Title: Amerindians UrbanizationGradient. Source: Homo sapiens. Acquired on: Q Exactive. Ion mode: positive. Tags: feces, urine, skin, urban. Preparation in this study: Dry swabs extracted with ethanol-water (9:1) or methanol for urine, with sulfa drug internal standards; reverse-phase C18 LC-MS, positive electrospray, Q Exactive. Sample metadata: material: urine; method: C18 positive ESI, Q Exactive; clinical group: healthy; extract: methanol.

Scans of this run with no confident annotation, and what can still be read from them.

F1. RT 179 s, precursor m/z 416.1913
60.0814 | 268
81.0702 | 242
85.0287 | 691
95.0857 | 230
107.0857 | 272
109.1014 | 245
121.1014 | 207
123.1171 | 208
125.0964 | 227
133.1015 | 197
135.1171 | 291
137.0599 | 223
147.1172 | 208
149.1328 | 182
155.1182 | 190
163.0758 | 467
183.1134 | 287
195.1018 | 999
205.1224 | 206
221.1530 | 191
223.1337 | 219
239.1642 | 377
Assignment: Composition C19H30NO9+; not identified further. This scan alone may not settle the call. (p = 0.97).
Peak assignments: 81.0702 C6H9+ | 85.0287 C4H5O2+ | 95.0857 C7H11+ | 107.0857 C8H11+ | 109.1014 C8H13+ | 121.1014 C9H13+ | 123.1171 C9H15+ | 125.0964 C8H13O+ | 133.1015 C10H13+ | 135.1171 C10H15+ | 137.0599 C8H9O2+ | 147.1172 C11H15+ | 149.1328 C11H17+ | 163.0758 C10H11O2+ | 195.1018 C11H15O3+ | 205.1224 C13H17O2+ | 221.1530 C14H21O2+ (loss of C5H9NO7) | 223.1337 C13H19O3+ (loss of C6H11NO6) | 239.1642 C14H23O3+ (loss of C5H7NO6)

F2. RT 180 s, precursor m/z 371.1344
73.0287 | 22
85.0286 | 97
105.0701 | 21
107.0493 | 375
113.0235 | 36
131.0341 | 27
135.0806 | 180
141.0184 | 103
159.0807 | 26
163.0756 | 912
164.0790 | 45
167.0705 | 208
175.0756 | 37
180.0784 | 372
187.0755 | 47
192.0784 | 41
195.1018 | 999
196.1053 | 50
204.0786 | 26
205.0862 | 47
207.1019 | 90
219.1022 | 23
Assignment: C17H23O9+; most likely C17H22O9 as [M+H]+. No structure assigned. (p = 0.87).
Peak assignments: 85.0286 C4H5O2+ | 107.0493 C7H7O+ | 135.0806 C9H11O+ | 141.0184 C6H5O4+ | 163.0756 C10H11O2+ | 167.0705 C9H11O3+ | 180.0784 C10H12O3+• | 187.0755 C12H11O2+ (loss of C5H12O7) | 195.1018 C11H15O3+ (loss of C6H8O6) | 205.0862 C12H13O3+ (loss of C5H10O6) | 207.1019 C12H15O3+ (loss of C5H8O6)

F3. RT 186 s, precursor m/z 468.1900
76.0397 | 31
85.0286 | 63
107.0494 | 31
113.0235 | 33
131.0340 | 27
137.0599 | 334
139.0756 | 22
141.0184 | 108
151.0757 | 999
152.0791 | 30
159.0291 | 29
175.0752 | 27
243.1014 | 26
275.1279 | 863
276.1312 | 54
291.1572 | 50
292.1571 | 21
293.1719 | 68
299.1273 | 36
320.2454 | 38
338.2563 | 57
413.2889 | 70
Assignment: Ranked ion formulas (unconfirmed): C21H31N3O7P+ (score 0.17, explains 88%). Small ions: 85.0286 C4H5O2+.

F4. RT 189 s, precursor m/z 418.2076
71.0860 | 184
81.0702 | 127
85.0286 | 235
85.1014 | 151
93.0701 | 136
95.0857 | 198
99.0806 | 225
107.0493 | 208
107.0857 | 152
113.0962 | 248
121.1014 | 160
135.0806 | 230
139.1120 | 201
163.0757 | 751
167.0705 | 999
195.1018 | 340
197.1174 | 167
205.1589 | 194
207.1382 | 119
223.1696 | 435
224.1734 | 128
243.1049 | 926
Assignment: Ranked ion formulas (unconfirmed): C19H32NO9+ (score 0.56, explains 87%). If right, neutral C19H28O9, [M+NH4]+. If C19H32NO9+: main product ions: 223.1696 C14H23O2+, 207.1382 C13H19O2+, 205.1589 C14H21O+, 197.1174 C11H17O3+, 195.1018 C11H15O3+, 167.0705 C9H11O3+, 163.0757 C10H11O2+, 139.1120 C9H15O+, 135.0806 C9H11O+, 121.1014 C9H13+, 113.0962 C7H13O+, 107.0857 C8H11+, 107.0493 C7H7O+, 99.0806 C6H11O+, 95.0857 C7H11+, 93.0701 C7H9+, 85.1014 C6H13+, 85.0286 C4H5O2+, 81.0702 C6H9+, 71.0860 C5H11+.

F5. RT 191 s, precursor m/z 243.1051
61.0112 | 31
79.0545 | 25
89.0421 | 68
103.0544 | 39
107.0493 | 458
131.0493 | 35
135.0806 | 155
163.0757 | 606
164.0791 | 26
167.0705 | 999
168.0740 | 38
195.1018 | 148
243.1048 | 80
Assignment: Tentative composition C12H19O3S+. (p = 0.70).
Peak assignments: 89.0421 C4H9S+ (loss of C8H10O3) | 107.0493 C7H7O+ (loss of C5H12O2S) | 135.0806 C9H11O+ (loss of C3H8O2S) | 163.0757 C10H11O2+ (loss of C2H8OS) | 167.0705 C9H11O3+ (loss of C3H8S) | 195.1018 C11H15O3+ (loss of CH4S) | 243.1048 precursor

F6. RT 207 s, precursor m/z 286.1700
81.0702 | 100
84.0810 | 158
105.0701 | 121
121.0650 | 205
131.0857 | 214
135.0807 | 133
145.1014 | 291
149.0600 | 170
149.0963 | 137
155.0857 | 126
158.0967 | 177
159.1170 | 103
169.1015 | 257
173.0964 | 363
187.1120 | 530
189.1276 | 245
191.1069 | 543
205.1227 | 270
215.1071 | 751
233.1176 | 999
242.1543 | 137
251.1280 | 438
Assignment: Small ions: 105.0701 C8H9+, 84.0810 C5H10N+, 81.0702 C6H9+. Often a marker: 84.0810 (lysine or pipecolate immonium); isomers are possible.

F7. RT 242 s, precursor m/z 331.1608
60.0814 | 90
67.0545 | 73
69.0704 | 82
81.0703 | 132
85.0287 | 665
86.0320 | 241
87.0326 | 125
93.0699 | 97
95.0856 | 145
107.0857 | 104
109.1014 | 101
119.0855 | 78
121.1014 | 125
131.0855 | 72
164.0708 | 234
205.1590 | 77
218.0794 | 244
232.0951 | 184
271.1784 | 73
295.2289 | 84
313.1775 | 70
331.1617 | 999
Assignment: Tentative composition C16H24N2NaO4+. This ion alone may not settle the call. (p = 0.68).
Peak assignments: 60.0814 C3H10N+ | 67.0545 C5H7+ | 69.0704 C5H9+ | 81.0703 C6H9+ | 85.0287 C4H5O2+ | 93.0699 C7H9+ | 95.0856 C7H11+ | 107.0857 C8H11+ | 109.1014 C8H13+ | 119.0855 C9H11+ | 121.1014 C9H13+ | 131.0855 C10H11+ | 164.0708 C9H10NO2+ (loss of C7H14NNaO2) | 205.1590 C14H21O+ (loss of C2H3N2NaO3) | 218.0794 C10H13NNaO3+ (loss of C6H11NO) | 232.0951 C11H15NNaO3+ (loss of C5H9NO) | 331.1617 precursor

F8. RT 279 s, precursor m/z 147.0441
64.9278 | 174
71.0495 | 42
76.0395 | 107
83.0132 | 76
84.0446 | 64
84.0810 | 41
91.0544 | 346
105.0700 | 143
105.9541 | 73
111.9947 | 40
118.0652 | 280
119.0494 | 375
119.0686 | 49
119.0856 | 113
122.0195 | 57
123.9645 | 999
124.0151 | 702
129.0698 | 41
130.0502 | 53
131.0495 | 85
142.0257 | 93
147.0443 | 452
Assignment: Composition C9H7O2+; not identified further. Some main peaks are unassigned, so the spectrum may be mixed.

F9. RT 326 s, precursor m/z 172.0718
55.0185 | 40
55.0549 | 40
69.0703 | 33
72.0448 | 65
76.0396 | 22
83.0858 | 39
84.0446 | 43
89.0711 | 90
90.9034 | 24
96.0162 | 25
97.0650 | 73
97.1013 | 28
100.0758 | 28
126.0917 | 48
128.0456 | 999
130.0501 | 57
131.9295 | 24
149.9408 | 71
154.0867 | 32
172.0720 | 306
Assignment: [M+H]+ of C6H9N3O3; best candidate, uncertain: Metronidazole, Cc1ncc([N+](=O)[O-])n1CCO. Likely class: Azoles. (p = 0.55).
Ranked candidates for C6H9N3O3 [M+H]+: 0.55 Metronidazole, Cc1ncc([N+](=O)[O-])n1CCO | 0.45 none of these
Peak assignments: 55.0549 C4H7+ (loss of C2H3N3O3) | 72.0448 C3H6NO+ (loss of C3H4N2O2) | 84.0446 C4H6NO+ (loss of C2H4N2O2) | 89.0711 C3H9N2O+ (loss of C3HNO2) | 128.0456 C4H6N3O2+ (loss of C2H4O) | 172.0720 precursor

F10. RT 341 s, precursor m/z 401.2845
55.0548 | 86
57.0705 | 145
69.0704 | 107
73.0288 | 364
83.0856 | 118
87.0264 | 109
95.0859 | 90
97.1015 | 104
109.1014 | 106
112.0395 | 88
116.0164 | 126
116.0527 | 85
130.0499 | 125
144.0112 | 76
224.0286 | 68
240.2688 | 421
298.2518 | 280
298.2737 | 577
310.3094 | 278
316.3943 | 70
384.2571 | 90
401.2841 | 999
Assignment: C21H41N2O3S+; most likely C21H40N2O3S as [M+H]+. No structure assigned. This scan alone may not settle the call. (p = 0.82).
Ranked candidates for C21H40N2O3S [M+H]+: 0.15 CCCCCCCCCCCCCCCC1NC(C(=O)NCC(=O)O)CS1 (in silico) | 0.85 none of these
Peak assignments: 55.0548 C4H7+ | 57.0705 C4H9+ | 69.0704 C5H9+ | 73.0288 C3H5O2+ | 83.0856 C6H11+ | 87.0264 C4H7S+ | 95.0859 C7H11+ | 97.1015 C7H13+ | 109.1014 C8H13+ | 112.0395 C5H6NO2+ | 116.0164 C4H6NOS+ | 116.0527 C5H10NS+ | 130.0499 C5H8NO3+ | 144.0112 C5H6NO2S+ | 240.2688 C16H34N+ (loss of C5H7NO3S) | 298.2518 C21H32N+ (loss of H9NO3S) | 298.2737 C18H36NO2+ (loss of C3H5NOS) | 310.3094 C20H40NO+ (loss of CHNO2S) | 384.2571 C21H38NO3S+ (loss of NH3) | 401.2841 precursor

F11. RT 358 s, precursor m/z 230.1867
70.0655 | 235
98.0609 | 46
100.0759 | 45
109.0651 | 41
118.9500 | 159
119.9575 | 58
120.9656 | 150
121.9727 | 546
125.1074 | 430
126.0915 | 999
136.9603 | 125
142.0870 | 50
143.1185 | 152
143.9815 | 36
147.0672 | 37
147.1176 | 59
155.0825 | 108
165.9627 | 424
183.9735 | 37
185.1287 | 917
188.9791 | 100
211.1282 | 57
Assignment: Tentative composition C11H24N3O2+. (p = 0.56).
Ranked candidates for C11H20N2O2 [M+NH4]+: 0.20 N-[3-(2-oxopyrrolidin-1-yl)propyl]butanamide, CCCC(=O)NCCCN1CCCC1=O | 0.80 none of these
Peak assignments: 70.0655 C4H8N+ (loss of C7H16N2O2) | 98.0609 C5H8NO+ (loss of C6H16N2O) | 100.0759 C5H10NO+ (loss of C6H14N2O) | 109.0651 C7H9O+ (loss of C4H15N3O) | 125.1074 C7H13N2+ (loss of C4H11NO2) | 126.0915 C7H12NO+ (loss of C4H12N2O) | 142.0870 C7H12NO2+ (loss of C4H12N2) | 143.1185 C7H15N2O+ (loss of C4H9NO) | 185.1287 C9H17N2O2+ (loss of C2H7N)

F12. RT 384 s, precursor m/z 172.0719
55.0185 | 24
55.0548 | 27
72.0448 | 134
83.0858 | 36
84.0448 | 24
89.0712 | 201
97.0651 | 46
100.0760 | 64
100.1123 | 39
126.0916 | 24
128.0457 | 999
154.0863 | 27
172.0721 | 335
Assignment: Likely Metronidazole, Cc1ncc([N+](=O)[O-])n1CCO or a close isomer (C6H9N3O3, [M+H]+). Likely class: Azoles. (p = 0.77).
Ranked candidates for C6H9N3O3 [M+H]+: 0.38 Metronidazole, Cc1ncc([N+](=O)[O-])n1CCO | 0.62 none of these
Peak assignments: 72.0448 C3H6NO+ (loss of C3H4N2O2) | 89.0712 C3H9N2O+ (loss of C3HNO2) | 100.0760 C5H10NO+ (loss of CN2O2) | 128.0457 C4H6N3O2+ (loss of C2H4O) | 172.0721 precursor

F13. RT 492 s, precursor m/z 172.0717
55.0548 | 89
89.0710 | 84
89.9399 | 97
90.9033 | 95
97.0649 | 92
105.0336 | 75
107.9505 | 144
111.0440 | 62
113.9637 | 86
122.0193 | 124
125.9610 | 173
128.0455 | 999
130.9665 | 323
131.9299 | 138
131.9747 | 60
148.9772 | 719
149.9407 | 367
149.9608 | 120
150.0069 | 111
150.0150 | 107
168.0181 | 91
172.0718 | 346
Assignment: Likely Metronidazole, Cc1ncc([N+](=O)[O-])n1CCO or a close isomer (C6H9N3O3, [M+H]+). Some main peaks are unassigned, so the spectrum may be mixed.
